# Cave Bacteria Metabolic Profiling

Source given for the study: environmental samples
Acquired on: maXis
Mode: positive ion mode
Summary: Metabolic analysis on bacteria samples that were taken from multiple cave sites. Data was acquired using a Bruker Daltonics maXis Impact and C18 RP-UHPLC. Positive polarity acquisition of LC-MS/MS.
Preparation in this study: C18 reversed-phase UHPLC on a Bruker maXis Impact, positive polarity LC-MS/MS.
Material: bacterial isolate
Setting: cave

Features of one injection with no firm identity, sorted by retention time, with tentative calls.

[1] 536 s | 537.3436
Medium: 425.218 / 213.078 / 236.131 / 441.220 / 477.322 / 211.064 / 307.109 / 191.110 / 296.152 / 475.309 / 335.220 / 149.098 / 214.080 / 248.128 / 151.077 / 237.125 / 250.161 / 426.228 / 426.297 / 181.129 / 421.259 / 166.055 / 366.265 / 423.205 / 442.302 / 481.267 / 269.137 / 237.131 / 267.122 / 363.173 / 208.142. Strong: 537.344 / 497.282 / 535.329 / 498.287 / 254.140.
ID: Precursor loses C2H4O2 to 477.322.

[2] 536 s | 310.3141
Medium: 128.108 [C7H14NO+] / 209.189 [C14H25O+] / 81.071 [C6H9+] / 83.086 [C6H11+] / 108.091 / 122.110 / 91.056 [C7H7+] / 96.088 / 184.170 [C11H22NO+] / 86.096 [C5H12N+] / 114.128 [C7H16N+] / 140.118 / 163.153 / 125.135. Strong: 93.072 [C7H9+] / 135.120 / 107.086 [C8H11+] / 97.102 [C7H13+] / 97.066 [C6H9O+] / 100.077 [C5H10NO+] / 310.311 [precursor] / 114.093 [C6H12NO+] / 95.087 [C7H11+] / 111.082 [C7H11O+] / 149.133 [C11H17+] / 121.103 [C9H13+] / 268.300 [C18H38N+ (C2H2O lost)] / 109.102 [C8H13+] / 125.097 [C8H13O+] / 275.275 [C20H35+ (H2O + NH3 lost)] / 293.288 / 139.112 [C9H15O+] / 142.124 [C8H16NO+] / 219.217 / 111.119 [C8H15+] / 226.217 [C14H28NO+ (C6H12 lost)].
ID: Best ion formula, uncertain: C20H40NO+. Estimated probability 0.62.

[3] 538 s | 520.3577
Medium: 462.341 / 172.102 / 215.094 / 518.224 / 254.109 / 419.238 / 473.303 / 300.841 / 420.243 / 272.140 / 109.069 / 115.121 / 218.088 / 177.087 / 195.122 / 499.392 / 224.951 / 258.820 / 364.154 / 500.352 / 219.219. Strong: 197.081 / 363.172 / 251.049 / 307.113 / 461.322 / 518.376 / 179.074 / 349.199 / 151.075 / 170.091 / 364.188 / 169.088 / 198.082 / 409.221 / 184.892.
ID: Precursor loses HF to 500.352. Low-mass fragments fit 115.121 C6H15N2+.

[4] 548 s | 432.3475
Weak: 167.091 / 103.051 / 104.057 / 249.107 / 365.241 / 71.055 / 325.275 / 72.907 / 107.050 / 321.112 / 191.189 / 247.008 / 267.209. Medium: 121.086 / 131.049 [C9H7O+] / 184.888 / 149.062 / 95.086 [C7H11+]. Strong: 120.081 [C8H10N+] / 166.087 [C9H12NO2+].
ID: Tentatively N-Stearoyl phenylalanine, CCCCCCCCCCCCCCCCCC(=O)NC(Cc1ccccc1)C(=O)O or a related isomer (C27H45NO3, [M+H]+). Class: Carboxylic acids and derivatives. Estimated probability 0.59.
Possible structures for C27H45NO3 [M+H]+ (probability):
- N-Stearoyl phenylalanine, CCCCCCCCCCCCCCCCCC(=O)NC(Cc1ccccc1)C(=O)O (0.59)
- not listed (0.41)

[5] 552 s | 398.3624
Medium: 133.105 / 87.043 [C4H7O2+] / 109.102 [C8H13+] / 95.089 / 284.266 / 49.972 / 87.099 / 284.299 / 379.354 / 172.094 / 135.972 / 121.097 / 172.995 / 352.351 / 193.201 / 177.166 / 93.073 / 164.161 / 321.970 / 135.121 / 111.116 [C8H15+] / 178.096 / 216.135 / 137.061 [C8H9O2+] / 329.245 / 191.145 [C13H19O+] / 114.133 / 115.977 / 193.115 / 217.954 / 223.066 / 245.159 / 359.233 / 215.049. Strong: 86.097 [C5H12N+] / 132.101 [C6H14NO2+].
ID: [M+H]+ of C24H47NO3; probably 4-methyl-2-(octadecanoylamino)pentanoic acid, CCCCCCCCCCCCCCCCCC(=O)NC(CC(C)C)C(=O)O or a near isomer. Class: Carboxylic acids and derivatives. Estimated probability 0.75.
Possible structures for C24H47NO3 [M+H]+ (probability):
- 4-methyl-2-(octadecanoylamino)pentanoic acid, CCCCCCCCCCCCCCCCCC(=O)NC(CC(C)C)C(=O)O (0.43)
- 2-(octadecanoylamino)hexanoic acid, CCCCCCCCCCCCCCCCCC(=O)NC(CCCC)C(=O)O (0.08)
- not listed (0.49)

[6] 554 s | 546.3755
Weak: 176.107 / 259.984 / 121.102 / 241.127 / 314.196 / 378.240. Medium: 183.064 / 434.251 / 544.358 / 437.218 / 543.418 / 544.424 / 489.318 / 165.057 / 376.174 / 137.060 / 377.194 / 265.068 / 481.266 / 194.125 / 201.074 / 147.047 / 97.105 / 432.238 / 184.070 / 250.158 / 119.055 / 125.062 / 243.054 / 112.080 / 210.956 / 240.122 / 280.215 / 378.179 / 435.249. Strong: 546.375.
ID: Low-mass fragments fit 121.102 C9H13+.

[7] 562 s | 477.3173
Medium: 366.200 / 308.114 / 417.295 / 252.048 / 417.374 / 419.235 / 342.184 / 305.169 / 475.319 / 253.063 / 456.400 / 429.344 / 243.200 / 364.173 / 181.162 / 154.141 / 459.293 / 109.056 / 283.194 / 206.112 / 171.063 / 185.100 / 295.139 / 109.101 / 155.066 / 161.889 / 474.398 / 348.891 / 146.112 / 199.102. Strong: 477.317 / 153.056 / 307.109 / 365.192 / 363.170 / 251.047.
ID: Precursor loses C2H4O2 to 417.295.

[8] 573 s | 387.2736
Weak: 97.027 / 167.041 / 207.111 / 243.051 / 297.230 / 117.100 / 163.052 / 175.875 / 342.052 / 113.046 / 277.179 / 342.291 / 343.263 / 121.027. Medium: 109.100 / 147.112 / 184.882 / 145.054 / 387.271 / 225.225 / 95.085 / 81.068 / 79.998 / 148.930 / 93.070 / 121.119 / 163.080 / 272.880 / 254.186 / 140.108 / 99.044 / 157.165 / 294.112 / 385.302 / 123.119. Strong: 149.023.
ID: Low-mass fragments fit 147.112 C6H15N2O2+, 123.119 C9H15+.
